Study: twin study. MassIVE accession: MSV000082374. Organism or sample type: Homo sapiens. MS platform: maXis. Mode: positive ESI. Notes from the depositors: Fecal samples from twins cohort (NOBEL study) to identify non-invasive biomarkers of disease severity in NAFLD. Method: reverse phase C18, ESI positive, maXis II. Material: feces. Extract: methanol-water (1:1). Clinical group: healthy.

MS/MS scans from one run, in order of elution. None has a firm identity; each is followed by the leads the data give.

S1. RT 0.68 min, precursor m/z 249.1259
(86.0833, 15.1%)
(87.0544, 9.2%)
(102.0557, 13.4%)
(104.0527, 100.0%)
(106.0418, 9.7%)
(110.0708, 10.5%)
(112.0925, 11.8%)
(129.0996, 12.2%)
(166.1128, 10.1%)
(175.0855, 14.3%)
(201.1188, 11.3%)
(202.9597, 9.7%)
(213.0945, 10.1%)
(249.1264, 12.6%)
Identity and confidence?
Likely formula C10H20N2O3S ([M+H]+, ion C10H21N2O3S+). Likely class: Carboxylic acids and derivatives. (p = 0.74).
Candidates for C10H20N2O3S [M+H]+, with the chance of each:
10% met-val, CSCCC(N)C(=O)NC(C(=O)O)C(C)C
90% none of these
Annotated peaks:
87.0544 = C3H7N2O+ (C7H14O2S lost)
104.0527 = C4H10NS+ (C6H11NO3 lost)
249.1264 = precursor

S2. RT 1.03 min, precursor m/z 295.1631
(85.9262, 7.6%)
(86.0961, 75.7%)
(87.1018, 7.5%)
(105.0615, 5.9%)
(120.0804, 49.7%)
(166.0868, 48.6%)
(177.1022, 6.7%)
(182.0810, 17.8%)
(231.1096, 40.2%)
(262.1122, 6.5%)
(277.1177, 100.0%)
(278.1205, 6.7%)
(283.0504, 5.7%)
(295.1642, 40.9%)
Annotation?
Likely formula C15H22N2O4 ([M+H]+, ion C15H23N2O4+). This scan alone may not settle the call. (p = 0.86).
Annotated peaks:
86.0961 = C5H12N+
120.0804 = C8H10N+ (C7H13NO4 lost)
166.0868 = C9H12NO2+ (C6H11NO2 lost)
177.1022 = C10H13N2O+ (C5H10O3 lost)
182.0810 = C9H12NO3+ (C6H11NO lost)
295.1642 = precursor

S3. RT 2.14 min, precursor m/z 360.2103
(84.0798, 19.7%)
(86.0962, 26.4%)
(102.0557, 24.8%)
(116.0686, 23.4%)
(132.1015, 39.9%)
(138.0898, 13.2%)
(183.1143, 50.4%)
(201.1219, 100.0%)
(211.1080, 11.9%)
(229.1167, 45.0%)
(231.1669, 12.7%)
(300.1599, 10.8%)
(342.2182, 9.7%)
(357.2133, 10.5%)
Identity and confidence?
Likely formula C16H29N3O6 ([M+H]+, ion C16H30N3O6+). This scan alone may not settle the call. (p = 0.74).
Candidates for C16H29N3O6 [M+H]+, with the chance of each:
10% Asp-Ile-Leu, CCC(C)C(NC(=O)C(N)CC(=O)O)C(=O)NC(CC(C)C)C(=O)O
10% Glu-Val-Leu, CC(C)CC(NC(=O)C(NC(=O)C(N)CCC(=O)O)C(C)C)C(=O)O
6% Glu-Val-Ile, CCC(C)C(NC(=O)C(NC(=O)C(N)CCC(=O)O)C(C)C)C(=O)O
5% Asp-Ile-Ile, CCC(C)C(NC(=O)C(NC(=O)C(N)CC(=O)O)C(C)CC)C(=O)O
69% none of these
Annotated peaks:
84.0798 = C5H10N+
86.0962 = C5H12N+
132.1015 = C6H14NO2+
201.1219 = C9H17N2O3+ (C7H13NO3 lost)
211.1080 = C10H15N2O3+ (C6H15NO3 lost)
229.1167 = C10H17N2O4+ (C6H13NO2 lost)

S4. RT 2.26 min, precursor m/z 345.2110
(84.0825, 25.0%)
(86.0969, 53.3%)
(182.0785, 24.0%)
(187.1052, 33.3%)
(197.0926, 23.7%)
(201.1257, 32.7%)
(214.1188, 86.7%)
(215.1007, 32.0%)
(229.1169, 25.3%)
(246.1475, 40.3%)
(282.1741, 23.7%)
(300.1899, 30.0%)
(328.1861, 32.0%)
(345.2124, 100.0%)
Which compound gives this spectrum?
Precursor loses CH3NO to 300.1899. Low-mass fragments fit 86.0969 C5H12N+. Possible markers: 86.0969 (leucine or isoleucine immonium). Tentative formulas, best first: C15H29N4O5+ (55% of fragment height). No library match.

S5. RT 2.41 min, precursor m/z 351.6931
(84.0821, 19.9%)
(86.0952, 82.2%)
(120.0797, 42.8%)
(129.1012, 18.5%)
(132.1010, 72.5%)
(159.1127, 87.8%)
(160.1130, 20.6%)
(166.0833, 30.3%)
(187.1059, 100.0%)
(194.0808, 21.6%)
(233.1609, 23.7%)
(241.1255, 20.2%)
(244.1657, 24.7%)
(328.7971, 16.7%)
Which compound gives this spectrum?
Low-mass fragments fit 120.0797 C8H10N+. Possible markers: 120.0797 (phenylalanine immonium). No confident formula. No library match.

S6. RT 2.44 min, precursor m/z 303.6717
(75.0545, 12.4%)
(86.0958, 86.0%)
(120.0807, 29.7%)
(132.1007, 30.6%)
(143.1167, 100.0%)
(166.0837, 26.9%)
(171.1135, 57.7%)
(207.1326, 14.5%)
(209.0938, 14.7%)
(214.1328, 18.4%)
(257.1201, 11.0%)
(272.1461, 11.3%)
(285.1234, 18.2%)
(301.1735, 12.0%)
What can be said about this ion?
Low-mass fragments fit 86.0958 C5H12N+, 75.0545 C2H7N2O+. Possible markers: 86.0958 (leucine or isoleucine immonium). No confident formula. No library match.

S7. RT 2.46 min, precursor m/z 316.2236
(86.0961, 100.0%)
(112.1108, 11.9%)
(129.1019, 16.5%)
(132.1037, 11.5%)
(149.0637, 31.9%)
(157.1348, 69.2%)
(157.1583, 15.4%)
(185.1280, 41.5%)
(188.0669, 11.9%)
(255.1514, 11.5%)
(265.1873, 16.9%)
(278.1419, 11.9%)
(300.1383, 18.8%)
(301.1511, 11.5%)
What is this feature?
Best ion formula, uncertain: C15H30N3O4+. This scan alone may not settle the call.

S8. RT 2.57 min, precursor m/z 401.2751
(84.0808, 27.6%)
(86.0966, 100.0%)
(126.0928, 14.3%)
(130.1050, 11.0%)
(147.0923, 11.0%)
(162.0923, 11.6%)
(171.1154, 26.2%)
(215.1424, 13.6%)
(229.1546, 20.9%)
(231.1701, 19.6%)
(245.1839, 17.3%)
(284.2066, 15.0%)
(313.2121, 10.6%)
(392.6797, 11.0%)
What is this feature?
Low-mass fragments fit 86.0966 C5H12N+, 84.0808 C5H10N+. Possible markers: 86.0966 (leucine or isoleucine immonium), 84.0808 (lysine or pipecolate immonium). No confident formula. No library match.

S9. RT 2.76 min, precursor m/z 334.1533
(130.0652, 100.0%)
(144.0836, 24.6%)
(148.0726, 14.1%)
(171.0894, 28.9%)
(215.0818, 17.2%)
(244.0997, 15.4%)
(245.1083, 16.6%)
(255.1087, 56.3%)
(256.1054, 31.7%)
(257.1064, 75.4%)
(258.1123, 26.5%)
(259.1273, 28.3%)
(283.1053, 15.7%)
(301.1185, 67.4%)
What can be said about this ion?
The ion is C20H20N3O2+. This scan alone may not settle the call.

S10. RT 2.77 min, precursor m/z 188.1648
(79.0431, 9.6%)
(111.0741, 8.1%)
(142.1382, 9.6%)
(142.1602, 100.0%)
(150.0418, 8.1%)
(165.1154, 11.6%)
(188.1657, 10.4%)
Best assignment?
The ion is C10H22NO2+. This scan alone may not settle the call.

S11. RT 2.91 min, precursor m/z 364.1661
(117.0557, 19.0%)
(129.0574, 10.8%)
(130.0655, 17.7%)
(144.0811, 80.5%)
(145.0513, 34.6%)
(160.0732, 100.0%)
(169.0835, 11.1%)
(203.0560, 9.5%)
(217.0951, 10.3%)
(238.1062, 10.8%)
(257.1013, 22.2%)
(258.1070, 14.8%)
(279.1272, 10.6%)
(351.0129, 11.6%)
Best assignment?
Likely formula C21H21N3O3 ([M+H]+, ion C21H22N3O3+).

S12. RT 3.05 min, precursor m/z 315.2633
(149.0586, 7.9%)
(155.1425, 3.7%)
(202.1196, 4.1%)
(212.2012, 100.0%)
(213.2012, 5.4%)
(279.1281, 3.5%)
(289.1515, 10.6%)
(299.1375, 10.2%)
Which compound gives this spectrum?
[M+H]+ of C17H34N2O3; best candidate, uncertain: carboxymethyl-[3-(decanoylamino)propyl]-dimethylazanium, CCCCCCCCCC(=O)NCCC[N+](C)(C)CC(=O)O. This scan alone may not settle the call. (p = 0.51).
Candidates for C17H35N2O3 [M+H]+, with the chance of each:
51% carboxymethyl-[3-(decanoylamino)propyl]-dimethylazanium, CCCCCCCCCC(=O)NCCC[N+](C)(C)CC(=O)O
49% none of these
Annotated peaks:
149.0586 = C9H9O2+ (C8H26N2O lost)
212.2012 = C13H26NO+ (C4H9NO2 lost)

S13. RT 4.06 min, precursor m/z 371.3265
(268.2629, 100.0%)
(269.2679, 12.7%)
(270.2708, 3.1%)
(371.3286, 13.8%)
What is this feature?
Best ion formula, uncertain: C21H43N2O3+. This scan alone may not settle the call. (p = 0.75).
Annotated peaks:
268.2629 = C17H34NO+ (C4H9NO2 lost)
371.3286 = precursor

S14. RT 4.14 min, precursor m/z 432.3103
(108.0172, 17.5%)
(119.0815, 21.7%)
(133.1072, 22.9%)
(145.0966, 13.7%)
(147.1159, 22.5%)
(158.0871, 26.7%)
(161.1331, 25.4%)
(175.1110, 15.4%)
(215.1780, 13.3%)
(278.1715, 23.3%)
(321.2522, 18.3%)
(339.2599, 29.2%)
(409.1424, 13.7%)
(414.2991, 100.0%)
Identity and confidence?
The ion is C26H42NO4+.

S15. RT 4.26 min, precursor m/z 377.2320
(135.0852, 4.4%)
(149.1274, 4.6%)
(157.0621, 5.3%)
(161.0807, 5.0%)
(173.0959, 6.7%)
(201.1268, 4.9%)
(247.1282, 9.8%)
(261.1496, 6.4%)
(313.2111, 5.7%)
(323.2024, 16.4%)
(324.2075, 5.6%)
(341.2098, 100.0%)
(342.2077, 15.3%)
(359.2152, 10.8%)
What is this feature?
Likely formula C22H32O5 ([M+H]+, ion C22H33O5+). (p = 0.82).
Annotated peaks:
161.0807 = C7H13O4+
173.0959 = C12H13O+
201.1268 = C14H17O+ (C8H16O4 lost)
341.2098 = C22H29O3+ (2 H2O lost)

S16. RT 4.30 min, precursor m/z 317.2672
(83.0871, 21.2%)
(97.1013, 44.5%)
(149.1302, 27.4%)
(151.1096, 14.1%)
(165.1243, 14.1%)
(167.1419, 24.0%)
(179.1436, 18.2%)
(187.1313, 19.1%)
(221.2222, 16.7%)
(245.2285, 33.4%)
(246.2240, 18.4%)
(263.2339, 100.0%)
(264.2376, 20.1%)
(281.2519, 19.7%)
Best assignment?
The ion is C18H37O4+. This scan alone may not settle the call.

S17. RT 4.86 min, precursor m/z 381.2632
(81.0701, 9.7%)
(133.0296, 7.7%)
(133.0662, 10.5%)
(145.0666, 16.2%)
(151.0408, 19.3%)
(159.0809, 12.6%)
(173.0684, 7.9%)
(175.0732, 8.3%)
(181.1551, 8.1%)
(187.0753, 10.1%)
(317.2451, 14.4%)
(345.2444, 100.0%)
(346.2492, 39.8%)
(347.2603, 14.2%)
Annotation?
The ion is C22H37O5+.

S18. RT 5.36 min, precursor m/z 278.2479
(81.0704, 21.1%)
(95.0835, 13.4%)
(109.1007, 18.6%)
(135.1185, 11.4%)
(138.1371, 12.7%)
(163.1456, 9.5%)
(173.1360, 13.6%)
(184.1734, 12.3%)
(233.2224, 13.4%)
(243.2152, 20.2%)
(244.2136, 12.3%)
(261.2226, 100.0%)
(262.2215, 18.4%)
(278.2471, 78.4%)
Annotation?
Best ion formula, uncertain: C18H32NO+.

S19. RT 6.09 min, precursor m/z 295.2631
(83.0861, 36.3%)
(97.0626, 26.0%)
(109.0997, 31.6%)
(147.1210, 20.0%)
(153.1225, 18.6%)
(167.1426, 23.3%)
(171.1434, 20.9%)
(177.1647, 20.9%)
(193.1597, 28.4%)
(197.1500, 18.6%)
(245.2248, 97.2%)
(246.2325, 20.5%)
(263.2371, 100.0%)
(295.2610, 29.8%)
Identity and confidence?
Likely formula C19H34O2 ([M+H]+, ion C19H35O2+).

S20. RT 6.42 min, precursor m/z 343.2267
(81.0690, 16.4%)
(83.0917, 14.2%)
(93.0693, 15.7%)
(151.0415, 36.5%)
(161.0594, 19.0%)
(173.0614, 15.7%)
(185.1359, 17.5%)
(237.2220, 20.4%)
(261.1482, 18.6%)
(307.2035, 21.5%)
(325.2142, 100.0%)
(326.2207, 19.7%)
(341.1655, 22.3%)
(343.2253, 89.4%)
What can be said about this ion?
Likely formula C22H30O3 ([M+H]+, ion C22H31O3+).

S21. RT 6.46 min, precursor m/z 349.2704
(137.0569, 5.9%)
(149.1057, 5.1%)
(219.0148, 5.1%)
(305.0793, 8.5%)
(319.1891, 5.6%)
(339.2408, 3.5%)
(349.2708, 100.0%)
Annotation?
The ion is C20H38NaO3+. Another ion of the same compound would help confirm this.

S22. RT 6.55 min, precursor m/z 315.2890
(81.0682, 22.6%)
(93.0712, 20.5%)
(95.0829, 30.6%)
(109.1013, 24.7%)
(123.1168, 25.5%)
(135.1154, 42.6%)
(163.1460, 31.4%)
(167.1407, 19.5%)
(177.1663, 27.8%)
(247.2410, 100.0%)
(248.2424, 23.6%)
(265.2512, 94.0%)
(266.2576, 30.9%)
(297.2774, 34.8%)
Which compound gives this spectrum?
The ion is C19H39O3+. Another ion of the same compound would help confirm this.

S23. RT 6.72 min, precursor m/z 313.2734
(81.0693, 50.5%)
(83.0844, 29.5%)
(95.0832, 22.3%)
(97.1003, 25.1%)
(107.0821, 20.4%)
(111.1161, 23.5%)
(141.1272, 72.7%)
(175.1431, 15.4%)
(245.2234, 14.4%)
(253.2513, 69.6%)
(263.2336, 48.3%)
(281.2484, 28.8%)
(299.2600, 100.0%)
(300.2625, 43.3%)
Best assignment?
The ion is C19H37O3+. This scan alone may not settle the call.

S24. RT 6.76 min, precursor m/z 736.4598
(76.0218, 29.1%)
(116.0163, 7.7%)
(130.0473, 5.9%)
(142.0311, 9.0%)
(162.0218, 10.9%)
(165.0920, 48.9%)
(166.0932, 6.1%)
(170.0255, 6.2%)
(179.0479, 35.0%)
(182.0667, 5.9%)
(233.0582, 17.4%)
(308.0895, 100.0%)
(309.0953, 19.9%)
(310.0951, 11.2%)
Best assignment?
Likely formula C39H65N3O8S ([M+H]+, ion C39H66N3O8S+). This scan alone may not settle the call. (p = 0.72).
Annotated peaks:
76.0218 = C2H6NS+
116.0163 = C4H6NOS+
142.0311 = C6H8NOS+
162.0218 = C5H8NO3S+

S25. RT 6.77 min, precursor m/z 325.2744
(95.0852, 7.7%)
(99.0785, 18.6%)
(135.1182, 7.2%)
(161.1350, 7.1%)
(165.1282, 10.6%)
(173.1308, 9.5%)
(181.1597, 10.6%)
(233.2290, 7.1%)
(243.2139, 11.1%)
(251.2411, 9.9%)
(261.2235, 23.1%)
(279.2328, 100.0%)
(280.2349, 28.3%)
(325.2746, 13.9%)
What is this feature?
The ion is C20H37O3+. This scan alone may not settle the call.

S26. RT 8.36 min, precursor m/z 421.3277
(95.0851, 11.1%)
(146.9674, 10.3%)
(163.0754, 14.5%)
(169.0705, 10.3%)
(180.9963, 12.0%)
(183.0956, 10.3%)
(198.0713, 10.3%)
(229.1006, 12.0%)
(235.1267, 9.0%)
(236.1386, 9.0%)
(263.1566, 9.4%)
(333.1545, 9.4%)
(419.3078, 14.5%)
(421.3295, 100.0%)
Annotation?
Best ion formula, uncertain: C24H46NaO4+. Another ion of the same compound would help confirm this.

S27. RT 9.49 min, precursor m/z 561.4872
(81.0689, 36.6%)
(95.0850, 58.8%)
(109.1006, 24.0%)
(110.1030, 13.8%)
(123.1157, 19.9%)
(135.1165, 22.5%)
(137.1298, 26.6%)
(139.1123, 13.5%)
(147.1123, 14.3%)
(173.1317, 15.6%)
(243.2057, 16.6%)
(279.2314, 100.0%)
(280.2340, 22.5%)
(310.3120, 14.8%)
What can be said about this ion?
Best ion formula, uncertain: C36H65O4+. (p = 0.88).
Annotated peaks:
81.0689 = C6H9+
95.0850 = C7H11+
109.1006 = C8H13+
123.1157 = C9H15+
135.1165 = C10H15+
139.1123 = C9H15O+
173.1317 = C13H17+
279.2314 = C18H31O2+

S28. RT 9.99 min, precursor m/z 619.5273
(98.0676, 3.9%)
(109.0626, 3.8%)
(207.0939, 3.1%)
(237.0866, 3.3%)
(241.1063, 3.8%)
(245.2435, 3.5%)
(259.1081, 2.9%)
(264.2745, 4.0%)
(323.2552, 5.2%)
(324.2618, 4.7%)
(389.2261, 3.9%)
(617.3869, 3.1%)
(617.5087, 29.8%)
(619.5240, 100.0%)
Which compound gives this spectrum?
No confident formula. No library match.
